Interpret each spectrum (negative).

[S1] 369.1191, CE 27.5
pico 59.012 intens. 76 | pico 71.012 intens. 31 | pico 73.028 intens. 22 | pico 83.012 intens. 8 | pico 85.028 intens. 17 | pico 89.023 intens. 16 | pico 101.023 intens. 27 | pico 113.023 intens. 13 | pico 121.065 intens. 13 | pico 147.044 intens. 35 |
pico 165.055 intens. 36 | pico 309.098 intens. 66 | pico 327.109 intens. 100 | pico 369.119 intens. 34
Losses from the precursor: C2H2O to 327.109, C2H4O2 to 309.098.

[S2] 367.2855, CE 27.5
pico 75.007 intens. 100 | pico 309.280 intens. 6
Composition C22H39O4-; not identified further.

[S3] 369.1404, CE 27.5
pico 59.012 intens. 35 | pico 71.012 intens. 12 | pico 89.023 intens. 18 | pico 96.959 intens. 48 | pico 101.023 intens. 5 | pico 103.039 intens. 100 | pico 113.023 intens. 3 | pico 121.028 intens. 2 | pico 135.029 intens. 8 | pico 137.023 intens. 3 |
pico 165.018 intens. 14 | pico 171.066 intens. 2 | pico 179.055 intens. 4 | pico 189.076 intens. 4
Best ion formula, uncertain: C14H25O11-.

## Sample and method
Source given for the study: Physcomitrium patens
Instrument: Q Exactive
Study: Reference metabolome of Physcomitrium patens, several tissues, redundant spectra removed
